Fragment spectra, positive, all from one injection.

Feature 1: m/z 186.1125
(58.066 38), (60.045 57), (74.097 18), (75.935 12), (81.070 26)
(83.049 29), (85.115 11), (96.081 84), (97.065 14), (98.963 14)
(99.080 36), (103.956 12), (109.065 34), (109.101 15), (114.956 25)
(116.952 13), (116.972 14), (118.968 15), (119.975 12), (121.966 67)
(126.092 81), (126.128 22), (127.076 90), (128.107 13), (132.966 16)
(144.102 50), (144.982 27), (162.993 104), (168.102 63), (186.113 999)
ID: Losses from the precursor: H2O to 168.102, C2H2O to 144.102, C2H4O2 to 126.092. Composition C9H16NO3+; not identified further. Estimated probability 0.98. Retention time: 10.2 min.

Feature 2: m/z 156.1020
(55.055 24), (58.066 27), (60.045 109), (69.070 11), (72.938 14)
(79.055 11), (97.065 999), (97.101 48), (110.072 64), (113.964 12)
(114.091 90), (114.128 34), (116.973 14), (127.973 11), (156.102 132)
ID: C8H14NO2+; most likely C8H13NO2 as [M+H]+. No structure assigned. Estimated probability 0.81. Retention time: 10.2 min.
Ranked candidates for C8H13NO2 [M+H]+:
- 0.06 N-(3-oxocyclohexyl)acetamide, CC(=O)NC1CCCC(=O)C1
- 0.04 N-acetylhex-2-enamide, CCCC=CC(=O)NC(C)=O
- 0.90 something else

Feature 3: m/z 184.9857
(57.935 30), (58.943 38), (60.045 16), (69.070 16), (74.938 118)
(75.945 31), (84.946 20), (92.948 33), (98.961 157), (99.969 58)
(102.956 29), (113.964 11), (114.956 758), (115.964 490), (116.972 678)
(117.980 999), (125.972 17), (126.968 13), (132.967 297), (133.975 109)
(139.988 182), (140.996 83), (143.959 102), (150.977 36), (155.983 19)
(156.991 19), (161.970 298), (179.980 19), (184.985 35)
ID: Likely inorganic or metal-containing ion. Estimated probability 0.80. Retention time: 10.2 min.

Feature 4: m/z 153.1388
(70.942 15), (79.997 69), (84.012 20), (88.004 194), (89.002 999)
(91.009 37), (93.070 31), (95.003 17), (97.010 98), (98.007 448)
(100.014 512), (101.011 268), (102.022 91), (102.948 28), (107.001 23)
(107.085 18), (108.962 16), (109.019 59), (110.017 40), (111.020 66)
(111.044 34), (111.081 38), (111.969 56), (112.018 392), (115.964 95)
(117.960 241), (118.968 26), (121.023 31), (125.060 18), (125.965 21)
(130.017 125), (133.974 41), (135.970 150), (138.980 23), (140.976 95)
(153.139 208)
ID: Tentative composition C9H17N2+. The call may need more than this one scan. Some main peaks are unassigned, so the spectrum may be mixed. Retention time: 10.2 min.

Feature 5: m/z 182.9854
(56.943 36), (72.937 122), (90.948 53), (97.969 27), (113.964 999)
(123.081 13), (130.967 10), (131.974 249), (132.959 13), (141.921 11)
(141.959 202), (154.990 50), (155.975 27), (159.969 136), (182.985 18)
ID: Likely inorganic or metal-containing ion. Estimated probability 0.80. Retention time: 10.2 min.

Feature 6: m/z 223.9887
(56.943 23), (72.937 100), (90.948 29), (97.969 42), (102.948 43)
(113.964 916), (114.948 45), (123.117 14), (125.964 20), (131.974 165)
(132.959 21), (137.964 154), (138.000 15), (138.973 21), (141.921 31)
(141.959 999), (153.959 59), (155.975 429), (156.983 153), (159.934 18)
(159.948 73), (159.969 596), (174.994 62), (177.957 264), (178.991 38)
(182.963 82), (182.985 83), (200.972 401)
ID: Likely inorganic or metal-containing ion. Estimated probability 0.80. Retention time: 10.2 min.

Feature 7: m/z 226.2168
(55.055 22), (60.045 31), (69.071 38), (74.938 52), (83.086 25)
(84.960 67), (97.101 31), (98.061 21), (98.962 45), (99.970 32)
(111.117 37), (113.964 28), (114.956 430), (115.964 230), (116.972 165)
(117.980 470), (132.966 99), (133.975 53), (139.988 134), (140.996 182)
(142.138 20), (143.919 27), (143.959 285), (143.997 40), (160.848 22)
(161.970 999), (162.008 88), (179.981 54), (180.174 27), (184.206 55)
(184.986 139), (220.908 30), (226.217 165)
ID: Tentative composition C14H28NO+. The call may need more than this one scan. Some main peaks are unassigned, so the spectrum may be mixed. Retention time: 10.2 min.

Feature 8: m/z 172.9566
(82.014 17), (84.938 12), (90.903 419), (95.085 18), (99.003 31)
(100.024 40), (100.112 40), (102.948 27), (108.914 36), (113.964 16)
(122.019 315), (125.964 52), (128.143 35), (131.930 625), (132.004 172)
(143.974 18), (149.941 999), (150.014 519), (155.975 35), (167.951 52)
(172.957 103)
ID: Probably not a sample metabolite as such: iron adduct ion, FeC4H6N2Cl+. Estimated probability 0.97. Retention time: 10.3 min.

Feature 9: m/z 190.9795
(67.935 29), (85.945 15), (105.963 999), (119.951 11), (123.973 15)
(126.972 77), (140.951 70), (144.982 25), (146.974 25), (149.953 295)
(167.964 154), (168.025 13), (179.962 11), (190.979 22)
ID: Likely inorganic or metal-containing ion. Estimated probability 0.80. Retention time: 10.3 min.

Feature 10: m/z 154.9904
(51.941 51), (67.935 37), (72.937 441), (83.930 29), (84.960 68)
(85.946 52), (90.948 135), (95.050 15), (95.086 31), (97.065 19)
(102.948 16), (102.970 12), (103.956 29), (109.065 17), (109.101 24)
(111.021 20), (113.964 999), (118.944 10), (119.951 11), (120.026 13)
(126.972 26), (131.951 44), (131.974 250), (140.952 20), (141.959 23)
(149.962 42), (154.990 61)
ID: Likely inorganic or metal-containing ion. Estimated probability 0.80. Retention time: 10.3 min.

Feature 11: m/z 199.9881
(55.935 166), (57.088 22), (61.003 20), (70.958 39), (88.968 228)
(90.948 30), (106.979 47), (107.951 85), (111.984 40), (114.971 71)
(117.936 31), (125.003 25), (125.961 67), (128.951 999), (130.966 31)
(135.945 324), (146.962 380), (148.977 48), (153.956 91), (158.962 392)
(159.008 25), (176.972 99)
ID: Likely inorganic or metal-containing ion. Estimated probability 0.80. Retention time: 10.3 min.

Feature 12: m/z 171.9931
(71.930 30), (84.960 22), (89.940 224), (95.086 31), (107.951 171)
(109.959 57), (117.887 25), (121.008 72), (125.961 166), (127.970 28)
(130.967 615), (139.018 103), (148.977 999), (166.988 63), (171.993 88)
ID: Likely inorganic or metal-containing ion. Estimated probability 0.80. Retention time: 10.4 min.

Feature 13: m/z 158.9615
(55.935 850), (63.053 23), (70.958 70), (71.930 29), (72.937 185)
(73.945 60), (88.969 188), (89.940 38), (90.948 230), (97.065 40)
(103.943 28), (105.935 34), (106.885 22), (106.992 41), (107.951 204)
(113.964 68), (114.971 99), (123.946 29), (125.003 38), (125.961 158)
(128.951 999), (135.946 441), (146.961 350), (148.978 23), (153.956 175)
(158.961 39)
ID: Likely inorganic or metal-containing ion. Estimated probability 0.80. Retention time: 10.5 min.

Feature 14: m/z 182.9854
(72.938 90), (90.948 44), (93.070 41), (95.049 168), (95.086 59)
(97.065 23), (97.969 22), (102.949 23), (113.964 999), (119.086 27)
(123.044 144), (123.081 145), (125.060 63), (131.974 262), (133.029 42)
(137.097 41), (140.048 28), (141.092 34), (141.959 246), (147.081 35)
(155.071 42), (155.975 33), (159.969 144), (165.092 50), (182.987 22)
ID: Probably not a sample metabolite as such: iron adduct ion, FeC5H7N2O2+. Estimated probability 0.93. Retention time: 10.7 min.

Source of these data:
Sample origin: Homo sapiens
Mass spectrometer: Q Exactive
Sample: material: skin swab
Data set: Pharm vs Control Skin study
